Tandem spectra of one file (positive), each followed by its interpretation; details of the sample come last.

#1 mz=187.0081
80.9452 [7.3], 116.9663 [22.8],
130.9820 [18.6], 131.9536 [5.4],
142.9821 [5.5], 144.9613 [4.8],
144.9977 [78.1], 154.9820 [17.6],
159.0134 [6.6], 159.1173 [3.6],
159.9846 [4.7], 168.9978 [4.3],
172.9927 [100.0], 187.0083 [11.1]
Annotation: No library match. Formula: undetermined. Mass differences fit CH4O to 154.9820, C2H2O to 144.9977. tR 4.4 min.

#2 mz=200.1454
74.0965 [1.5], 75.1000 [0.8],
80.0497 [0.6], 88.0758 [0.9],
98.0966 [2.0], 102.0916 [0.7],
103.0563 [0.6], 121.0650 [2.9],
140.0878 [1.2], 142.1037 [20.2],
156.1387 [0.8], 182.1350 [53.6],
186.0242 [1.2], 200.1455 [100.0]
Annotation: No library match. Formula: undetermined. Mass differences fit H2O to 182.1350. tR 4.4 min.

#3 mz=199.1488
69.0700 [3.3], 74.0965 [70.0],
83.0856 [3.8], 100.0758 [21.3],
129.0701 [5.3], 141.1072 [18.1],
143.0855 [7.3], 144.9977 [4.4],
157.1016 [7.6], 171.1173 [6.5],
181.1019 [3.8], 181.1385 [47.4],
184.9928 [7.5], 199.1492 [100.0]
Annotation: Best ion formula, uncertain: C15H19+. The call may need more than this one scan. tR 4.5 min.

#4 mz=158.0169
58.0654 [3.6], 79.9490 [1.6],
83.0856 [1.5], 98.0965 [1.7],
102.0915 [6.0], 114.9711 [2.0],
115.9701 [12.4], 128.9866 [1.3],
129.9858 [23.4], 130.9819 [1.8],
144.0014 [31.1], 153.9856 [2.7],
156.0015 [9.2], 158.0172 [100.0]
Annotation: Likely metal adduct ion. (p = 0.65). tR 4.3 min.

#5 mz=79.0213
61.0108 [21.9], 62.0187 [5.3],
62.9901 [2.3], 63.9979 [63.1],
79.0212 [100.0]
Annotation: C2H6OS, seen as [M+H]+; assigned to Dimethyl sulfoxide, C[S+](C)[O-]. (p = 0.90). tR 4.4 min.
Peaks:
- 79.0212 = C2H7OS+ (precursor)
- 61.0108 = C2H5S+
Ranked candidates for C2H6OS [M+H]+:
- Dimethyl sulfoxide, C[S+](C)[O-] 90%
- something else 10%

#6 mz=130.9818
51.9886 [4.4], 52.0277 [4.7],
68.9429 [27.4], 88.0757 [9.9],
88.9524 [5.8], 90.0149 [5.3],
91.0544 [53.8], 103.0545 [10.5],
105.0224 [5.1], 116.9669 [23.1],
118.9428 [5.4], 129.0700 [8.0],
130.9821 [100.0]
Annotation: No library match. Formula: undetermined. tR 4.3 min.

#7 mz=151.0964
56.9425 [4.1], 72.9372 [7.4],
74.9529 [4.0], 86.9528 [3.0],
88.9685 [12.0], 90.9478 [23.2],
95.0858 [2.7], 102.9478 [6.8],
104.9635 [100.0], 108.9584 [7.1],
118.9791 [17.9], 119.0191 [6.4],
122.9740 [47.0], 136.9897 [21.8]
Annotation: C6H15O4+; most likely C6H14O4 as [M+H]+. No structure assigned. Some main peaks are unassigned, so the spectrum may be mixed. tR 4.3 min.

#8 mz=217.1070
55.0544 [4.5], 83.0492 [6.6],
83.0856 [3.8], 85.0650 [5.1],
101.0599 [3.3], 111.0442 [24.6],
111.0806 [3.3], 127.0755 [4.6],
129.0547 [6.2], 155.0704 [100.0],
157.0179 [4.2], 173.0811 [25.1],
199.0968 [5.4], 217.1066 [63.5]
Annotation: Tentatively Lactone G (AA-DEG), O=C1CCCCC(=O)OCCOCCO1 or a related isomer (C10H16O5, [M+H]+). (p = 0.60). tR 4.3 min.
Peaks:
- 217.1066 = C10H17O5+ (precursor)
- 199.0968 = C10H15O4+
- 173.0811 = C8H13O4+
- 155.0704 = C8H11O3+
- 129.0547 = C6H9O3+
- 127.0755 = C7H11O2+
- 111.0442 = C6H7O2+
- 85.0650 = C5H9O+
- 83.0492 = C5H7O+
- 55.0544 = C4H7+
Ranked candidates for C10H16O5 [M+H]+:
- Lactone G (AA-DEG), O=C1CCCCC(=O)OCCOCCO1 46%
- something else 54%

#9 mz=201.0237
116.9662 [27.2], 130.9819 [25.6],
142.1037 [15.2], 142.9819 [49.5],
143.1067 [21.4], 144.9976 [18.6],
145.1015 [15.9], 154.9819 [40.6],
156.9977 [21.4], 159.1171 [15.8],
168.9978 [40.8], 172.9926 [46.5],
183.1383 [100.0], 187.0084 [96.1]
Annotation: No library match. Formula: undetermined. Mass differences fit C2H4 to 172.9926, CH4O to 168.9978, C2H6O to 154.9819. tR 4.5 min.

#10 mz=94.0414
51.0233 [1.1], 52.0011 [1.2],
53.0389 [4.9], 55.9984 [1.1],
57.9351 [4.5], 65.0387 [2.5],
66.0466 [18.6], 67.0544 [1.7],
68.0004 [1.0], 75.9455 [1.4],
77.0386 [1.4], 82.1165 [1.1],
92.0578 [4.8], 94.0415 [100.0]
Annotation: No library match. Formula: undetermined. Mass differences fit CO to 66.0466. Small ions: 77.0386 C6H5+, 65.0387 C5H5+, 53.0389 C4H5+, 51.0233 C4H3+. tR 4.4 min.

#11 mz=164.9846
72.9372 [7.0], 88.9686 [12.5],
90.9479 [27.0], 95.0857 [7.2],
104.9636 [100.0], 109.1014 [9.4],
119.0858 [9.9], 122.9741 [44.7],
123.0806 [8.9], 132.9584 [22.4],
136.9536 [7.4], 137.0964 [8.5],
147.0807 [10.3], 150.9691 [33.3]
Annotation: Likely iron adduct ion: FeC3H9O4+. (p = 0.97). tR 4.4 min.

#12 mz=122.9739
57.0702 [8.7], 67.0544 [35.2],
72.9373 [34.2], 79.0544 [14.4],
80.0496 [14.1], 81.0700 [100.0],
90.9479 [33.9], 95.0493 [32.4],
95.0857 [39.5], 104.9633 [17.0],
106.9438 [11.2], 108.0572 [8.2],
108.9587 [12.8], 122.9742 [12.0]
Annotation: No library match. Formula: undetermined. Mass differences fit H2O to 104.9633, CH4O to 90.9479. tR 4.5 min.

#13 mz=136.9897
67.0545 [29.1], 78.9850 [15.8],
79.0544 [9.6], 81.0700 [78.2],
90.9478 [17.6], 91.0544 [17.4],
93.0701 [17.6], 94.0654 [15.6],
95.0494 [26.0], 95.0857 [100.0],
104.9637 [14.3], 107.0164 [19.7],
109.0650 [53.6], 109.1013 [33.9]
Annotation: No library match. Formula: undetermined. Mass differences fit CH4O to 104.9637, C2H6O to 90.9478. tR 4.3 min.

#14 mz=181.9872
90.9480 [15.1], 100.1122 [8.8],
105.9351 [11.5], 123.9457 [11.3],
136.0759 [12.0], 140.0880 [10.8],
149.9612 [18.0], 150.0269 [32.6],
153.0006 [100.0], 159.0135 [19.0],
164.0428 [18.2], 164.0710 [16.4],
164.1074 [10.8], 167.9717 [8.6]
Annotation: Likely iron adduct ion: FeC3H10O5+. This scan alone may not settle the call. (p = 0.95). tR 4.4 min.

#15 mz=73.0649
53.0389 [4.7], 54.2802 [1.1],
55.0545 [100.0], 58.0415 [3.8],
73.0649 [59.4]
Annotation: C4H9O+; most likely C4H8O as [M+H]+. No structure assigned. Class: Organooxygen compounds. (p = 0.95). tR 4.5 min.
Peaks:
- 73.0649 = C4H9O+ (precursor)
- 55.0545 = C4H7+
Ranked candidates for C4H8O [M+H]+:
- Butanone, CCC(C)=O 47%
- 2-methylpropanal, CC(C)C=O 11%
- something else 42%

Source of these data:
Mass spectrometer: Q Exactive HF
Method: LC-HRMS Q Exactive HF, positive mode
Setting: river, Luxembourg monitoring
Material: river surface water
Extract: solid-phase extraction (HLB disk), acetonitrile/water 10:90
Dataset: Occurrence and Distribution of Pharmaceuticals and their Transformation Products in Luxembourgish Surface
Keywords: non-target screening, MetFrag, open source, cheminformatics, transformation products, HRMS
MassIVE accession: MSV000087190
